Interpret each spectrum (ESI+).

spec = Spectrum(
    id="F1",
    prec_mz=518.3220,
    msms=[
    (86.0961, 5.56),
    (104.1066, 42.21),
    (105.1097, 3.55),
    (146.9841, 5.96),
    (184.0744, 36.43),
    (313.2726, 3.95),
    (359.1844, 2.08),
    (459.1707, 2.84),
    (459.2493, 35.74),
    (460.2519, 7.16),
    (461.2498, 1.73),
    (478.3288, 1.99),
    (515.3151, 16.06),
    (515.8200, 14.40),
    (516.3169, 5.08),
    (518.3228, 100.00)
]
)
A weak lead: LPC 16:0, C24H50NO7P, [M+Na]+. Observed at 6.1 min.
Fragment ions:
  86.0961 C5H12N+
  104.1066 C5H14NO+
  146.9841 C4H4O4P+
  184.0744 C5H15NO4P+
  313.2726 C19H37O3+
  459.2493 C21H41NaO7P+

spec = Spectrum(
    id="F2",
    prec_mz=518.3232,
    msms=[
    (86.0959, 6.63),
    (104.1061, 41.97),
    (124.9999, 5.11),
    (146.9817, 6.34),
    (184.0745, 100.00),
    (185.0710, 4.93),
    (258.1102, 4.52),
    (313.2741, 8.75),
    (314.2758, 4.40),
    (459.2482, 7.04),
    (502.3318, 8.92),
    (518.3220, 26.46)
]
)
Composition C26H49NO7P+; not identified further. This scan alone may not settle the call. Observed at 6.0 min.

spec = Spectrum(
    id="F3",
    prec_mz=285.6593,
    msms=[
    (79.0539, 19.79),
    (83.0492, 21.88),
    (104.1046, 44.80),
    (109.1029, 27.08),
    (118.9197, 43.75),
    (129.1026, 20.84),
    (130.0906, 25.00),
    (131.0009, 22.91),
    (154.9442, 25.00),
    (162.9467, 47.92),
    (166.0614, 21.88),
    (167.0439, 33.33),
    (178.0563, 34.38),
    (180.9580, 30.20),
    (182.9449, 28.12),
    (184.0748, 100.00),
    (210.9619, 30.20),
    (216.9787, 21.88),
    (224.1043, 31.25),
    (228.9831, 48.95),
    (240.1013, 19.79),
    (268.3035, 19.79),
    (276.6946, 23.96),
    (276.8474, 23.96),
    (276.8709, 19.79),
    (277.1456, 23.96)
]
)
Low-mass fragments fit 83.0492 C5H7O+, 79.0539 C6H7+. Observed at 6.1 min.

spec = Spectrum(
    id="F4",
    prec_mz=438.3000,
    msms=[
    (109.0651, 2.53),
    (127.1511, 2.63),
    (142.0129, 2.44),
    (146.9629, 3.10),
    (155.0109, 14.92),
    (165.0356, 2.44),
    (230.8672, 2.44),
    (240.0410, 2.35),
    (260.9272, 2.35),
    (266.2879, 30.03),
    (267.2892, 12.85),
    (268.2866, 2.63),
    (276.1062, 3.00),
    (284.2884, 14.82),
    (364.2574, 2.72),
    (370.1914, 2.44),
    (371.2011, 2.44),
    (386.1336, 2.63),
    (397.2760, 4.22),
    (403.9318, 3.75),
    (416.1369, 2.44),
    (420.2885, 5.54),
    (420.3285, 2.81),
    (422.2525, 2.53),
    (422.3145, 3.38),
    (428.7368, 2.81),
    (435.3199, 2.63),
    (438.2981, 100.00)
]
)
Composition C21H45NO6P+; not identified further. This scan alone may not settle the call. Observed at 6.2 min.

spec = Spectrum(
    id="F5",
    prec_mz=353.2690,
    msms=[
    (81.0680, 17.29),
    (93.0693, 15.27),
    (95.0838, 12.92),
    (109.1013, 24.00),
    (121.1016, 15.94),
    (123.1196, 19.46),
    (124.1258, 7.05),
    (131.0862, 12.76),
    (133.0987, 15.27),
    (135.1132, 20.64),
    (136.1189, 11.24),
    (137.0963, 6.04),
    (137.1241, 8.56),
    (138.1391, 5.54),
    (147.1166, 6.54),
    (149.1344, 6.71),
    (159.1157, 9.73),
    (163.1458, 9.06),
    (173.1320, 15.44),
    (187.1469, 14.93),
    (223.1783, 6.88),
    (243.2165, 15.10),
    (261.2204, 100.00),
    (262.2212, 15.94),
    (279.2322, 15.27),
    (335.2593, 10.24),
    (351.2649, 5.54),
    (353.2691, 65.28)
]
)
A weak lead: MG 18:3, C21H36O4, [M+H]+. Observed at 6.3 min.
Fragment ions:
  93.0693 C7H9+
  109.1013 C8H13+
  121.1016 C9H13+
  131.0862 C10H11+
  137.0963 C9H13O+
  147.1166 C11H15+
  173.1320 C13H17+
  261.2204 C18H29O+
  279.2322 C18H31O2+
  335.2593 C21H35O3+

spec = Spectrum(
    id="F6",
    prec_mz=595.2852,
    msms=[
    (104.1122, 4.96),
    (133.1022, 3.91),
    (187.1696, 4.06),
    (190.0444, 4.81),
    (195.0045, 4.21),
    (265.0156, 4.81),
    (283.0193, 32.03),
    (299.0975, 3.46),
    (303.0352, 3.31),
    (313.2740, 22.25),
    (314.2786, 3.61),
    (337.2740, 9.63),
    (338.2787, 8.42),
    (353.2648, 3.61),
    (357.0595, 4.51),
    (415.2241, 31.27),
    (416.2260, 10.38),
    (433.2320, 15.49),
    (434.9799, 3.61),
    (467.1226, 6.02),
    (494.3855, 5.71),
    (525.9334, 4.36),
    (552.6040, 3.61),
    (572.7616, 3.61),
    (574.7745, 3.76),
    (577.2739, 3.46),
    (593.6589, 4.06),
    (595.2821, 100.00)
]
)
Precursor loses H2O to 577.2739, C6H10O5 to 433.2320. Observed at 6.0 min.

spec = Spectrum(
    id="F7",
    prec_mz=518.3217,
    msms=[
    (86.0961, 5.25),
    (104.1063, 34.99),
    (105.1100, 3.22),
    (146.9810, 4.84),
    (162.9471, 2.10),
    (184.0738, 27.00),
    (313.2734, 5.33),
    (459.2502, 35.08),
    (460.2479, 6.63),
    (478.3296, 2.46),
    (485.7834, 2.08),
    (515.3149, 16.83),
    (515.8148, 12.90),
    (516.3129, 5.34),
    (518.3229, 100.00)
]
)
A weak lead: LPC 16:0, C24H50NO7P, [M+Na]+. Observed at 6.1 min.
Fragment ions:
  86.0961 C5H12N+
  104.1063 C5H14NO+
  146.9810 C2H5NaO4P+
  313.2734 C19H37O3+
  459.2502 C21H41NaO7P+
  478.3296 C24H49NO6P+
  518.3229 precursor

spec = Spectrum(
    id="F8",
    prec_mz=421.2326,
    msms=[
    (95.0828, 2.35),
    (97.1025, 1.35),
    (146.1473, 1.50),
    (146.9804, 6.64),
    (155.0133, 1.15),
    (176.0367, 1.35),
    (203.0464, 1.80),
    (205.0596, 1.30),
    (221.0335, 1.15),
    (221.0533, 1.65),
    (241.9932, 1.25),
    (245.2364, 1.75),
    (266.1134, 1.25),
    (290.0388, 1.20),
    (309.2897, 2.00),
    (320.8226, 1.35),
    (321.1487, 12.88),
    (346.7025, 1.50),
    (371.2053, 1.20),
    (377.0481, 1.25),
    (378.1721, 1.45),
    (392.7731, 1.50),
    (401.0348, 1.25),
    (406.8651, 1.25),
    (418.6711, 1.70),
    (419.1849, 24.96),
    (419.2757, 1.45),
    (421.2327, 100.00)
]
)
Ion formula probably C18H39NaO7P+. Observed at 6.0 min.

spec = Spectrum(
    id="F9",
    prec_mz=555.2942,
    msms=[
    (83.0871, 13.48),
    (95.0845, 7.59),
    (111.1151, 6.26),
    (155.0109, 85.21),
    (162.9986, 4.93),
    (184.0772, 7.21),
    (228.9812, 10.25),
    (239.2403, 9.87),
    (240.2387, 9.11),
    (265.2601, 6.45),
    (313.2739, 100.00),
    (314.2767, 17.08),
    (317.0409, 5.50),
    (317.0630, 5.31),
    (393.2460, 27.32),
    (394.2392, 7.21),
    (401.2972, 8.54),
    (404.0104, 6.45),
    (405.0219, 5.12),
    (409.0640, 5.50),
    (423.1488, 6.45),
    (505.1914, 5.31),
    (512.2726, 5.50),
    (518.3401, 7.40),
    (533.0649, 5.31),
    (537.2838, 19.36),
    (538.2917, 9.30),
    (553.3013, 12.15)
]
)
Ion formula probably C25H48O11P+. Another ion of the same compound would help confirm this. Observed at 6.0 min.
Fragment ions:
  155.0109 C3H8O5P+
  313.2739 C19H37O3+
  317.0630 C9H18O10P+
  537.2838 C25H46O10P+

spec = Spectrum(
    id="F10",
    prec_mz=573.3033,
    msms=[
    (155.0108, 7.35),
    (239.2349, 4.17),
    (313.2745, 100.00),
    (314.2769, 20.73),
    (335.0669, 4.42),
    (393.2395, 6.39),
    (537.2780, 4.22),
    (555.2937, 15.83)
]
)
A weak lead: LPI 16:0, C25H49O12P, [M+H]+. This scan alone may not settle the call. Observed at 6.0 min.
Fragment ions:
  155.0108 C3H8O5P+
  313.2745 C19H37O3+
  393.2395 C19H38O6P+
  555.2937 C25H48O11P+

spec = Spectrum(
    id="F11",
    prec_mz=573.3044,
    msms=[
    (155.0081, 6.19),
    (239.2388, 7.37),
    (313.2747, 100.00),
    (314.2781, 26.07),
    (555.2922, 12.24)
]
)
A weak lead: LPI 16:0, C25H49O12P, [M+H]+. This scan alone may not settle the call. Observed at 6.0 min.
Fragment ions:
  313.2747 C19H37O3+
  555.2922 C25H48O11P+

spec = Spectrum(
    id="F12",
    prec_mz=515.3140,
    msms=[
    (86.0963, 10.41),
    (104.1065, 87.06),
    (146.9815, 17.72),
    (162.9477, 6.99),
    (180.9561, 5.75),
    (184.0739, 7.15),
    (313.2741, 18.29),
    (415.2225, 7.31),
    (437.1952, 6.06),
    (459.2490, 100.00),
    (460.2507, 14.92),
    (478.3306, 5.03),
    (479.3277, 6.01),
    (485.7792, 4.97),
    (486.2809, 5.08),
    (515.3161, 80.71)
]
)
Low-mass fragments fit 104.1065 C5H14NO+, 86.0963 C5H12N+. Observed at 6.1 min.

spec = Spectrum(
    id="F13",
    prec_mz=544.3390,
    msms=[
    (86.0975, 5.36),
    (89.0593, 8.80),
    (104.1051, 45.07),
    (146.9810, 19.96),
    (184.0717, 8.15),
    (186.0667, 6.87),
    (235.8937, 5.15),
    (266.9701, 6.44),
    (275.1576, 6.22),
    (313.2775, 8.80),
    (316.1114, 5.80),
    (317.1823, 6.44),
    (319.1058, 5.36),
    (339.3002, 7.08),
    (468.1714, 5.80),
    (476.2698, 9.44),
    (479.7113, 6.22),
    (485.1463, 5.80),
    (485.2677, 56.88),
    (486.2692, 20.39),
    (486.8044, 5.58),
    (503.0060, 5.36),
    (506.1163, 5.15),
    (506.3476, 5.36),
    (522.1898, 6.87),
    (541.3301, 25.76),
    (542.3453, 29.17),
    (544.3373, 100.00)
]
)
Composition C26H52NNaO7P+; not identified further. This scan alone may not settle the call. Observed at 6.3 min.

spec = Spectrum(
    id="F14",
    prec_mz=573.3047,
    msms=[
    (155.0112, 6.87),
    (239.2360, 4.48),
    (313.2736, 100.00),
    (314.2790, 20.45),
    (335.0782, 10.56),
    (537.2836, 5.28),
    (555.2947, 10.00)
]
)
Likely the lipid LPI 16:0 (C25H49O12P, [M+H]+). Observed at 5.9 min.
Fragment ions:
  155.0112 C3H8O5P+
  313.2736 C19H37O3+
  537.2836 C25H46O10P+
  555.2947 C25H48O11P+

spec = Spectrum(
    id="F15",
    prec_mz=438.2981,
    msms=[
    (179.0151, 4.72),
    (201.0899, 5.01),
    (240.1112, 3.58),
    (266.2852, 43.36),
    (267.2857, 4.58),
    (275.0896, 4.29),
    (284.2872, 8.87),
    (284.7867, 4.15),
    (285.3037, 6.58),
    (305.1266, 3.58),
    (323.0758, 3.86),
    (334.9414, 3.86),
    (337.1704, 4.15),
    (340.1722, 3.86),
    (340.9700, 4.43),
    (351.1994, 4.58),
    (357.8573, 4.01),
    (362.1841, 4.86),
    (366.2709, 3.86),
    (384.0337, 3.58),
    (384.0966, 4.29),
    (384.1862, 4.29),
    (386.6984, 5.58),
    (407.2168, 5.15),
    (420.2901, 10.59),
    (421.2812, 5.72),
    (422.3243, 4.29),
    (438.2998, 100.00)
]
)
Ion formula probably C21H45NO6P+. Observed at 6.1 min.

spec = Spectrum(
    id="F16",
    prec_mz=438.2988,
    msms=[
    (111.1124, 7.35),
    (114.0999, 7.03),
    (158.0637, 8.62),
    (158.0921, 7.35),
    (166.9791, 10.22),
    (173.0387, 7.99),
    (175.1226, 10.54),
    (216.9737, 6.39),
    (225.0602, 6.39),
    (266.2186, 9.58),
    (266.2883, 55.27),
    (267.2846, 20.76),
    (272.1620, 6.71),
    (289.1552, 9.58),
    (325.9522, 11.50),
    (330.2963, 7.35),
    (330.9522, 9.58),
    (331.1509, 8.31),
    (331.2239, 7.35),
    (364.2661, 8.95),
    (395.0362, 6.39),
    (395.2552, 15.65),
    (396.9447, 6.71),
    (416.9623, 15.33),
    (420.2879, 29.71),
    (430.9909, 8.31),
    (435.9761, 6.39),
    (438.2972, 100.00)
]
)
Composition C21H45NO6P+; not identified further. This scan alone may not settle the call. Observed at 6.1 min.

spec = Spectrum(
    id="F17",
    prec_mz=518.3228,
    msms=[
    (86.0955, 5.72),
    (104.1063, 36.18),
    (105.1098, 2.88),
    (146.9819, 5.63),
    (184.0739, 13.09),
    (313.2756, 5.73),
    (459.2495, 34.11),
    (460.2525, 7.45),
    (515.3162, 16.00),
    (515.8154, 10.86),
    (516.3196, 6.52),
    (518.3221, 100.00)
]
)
A weak lead: LPC 16:0, C24H50NO7P, [M+Na]+. Observed at 6.1 min.
Fragment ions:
  86.0955 C5H12N+
  104.1063 C5H14NO+
  146.9819 C2H5NaO4P+
  313.2756 C22H35N+•
  459.2495 C21H41NaO7P+
  518.3221 precursor

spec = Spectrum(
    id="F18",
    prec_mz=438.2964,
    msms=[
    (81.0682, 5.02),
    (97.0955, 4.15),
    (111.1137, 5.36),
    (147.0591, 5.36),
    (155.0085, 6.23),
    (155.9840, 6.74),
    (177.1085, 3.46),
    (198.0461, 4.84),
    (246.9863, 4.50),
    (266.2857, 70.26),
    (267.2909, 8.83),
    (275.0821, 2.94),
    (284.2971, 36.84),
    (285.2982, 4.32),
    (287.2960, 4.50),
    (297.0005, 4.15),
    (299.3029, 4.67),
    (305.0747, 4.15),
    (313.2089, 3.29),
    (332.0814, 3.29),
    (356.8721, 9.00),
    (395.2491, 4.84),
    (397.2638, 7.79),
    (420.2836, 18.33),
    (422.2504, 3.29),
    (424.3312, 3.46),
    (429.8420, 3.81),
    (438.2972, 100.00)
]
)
Composition C21H45NO6P+; not identified further. This scan alone may not settle the call. Observed at 6.1 min.

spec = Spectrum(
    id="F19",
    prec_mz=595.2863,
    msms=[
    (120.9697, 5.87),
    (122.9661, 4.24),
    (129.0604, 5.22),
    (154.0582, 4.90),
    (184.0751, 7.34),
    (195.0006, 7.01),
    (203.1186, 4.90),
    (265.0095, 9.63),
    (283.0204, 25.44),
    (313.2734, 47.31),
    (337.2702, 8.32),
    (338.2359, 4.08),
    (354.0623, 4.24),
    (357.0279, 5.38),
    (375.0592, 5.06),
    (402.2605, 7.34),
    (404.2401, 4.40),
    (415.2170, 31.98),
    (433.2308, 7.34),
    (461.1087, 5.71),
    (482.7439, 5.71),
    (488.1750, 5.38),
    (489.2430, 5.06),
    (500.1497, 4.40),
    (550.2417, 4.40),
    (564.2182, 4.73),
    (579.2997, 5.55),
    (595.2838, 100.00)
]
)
A weak lead: LPI 16:0, C25H49O12P, [M+Na]+. Observed at 6.0 min.

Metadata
Source: Homo sapiens
Mass spectrometer: impact
Run details: method: C18 reverse phase, ESI positive, Maxis Impact HD; material: feces; clinical group: healthy; extract: ethanol-water (9:1); time: day 0
Project: Malawi Legume Study
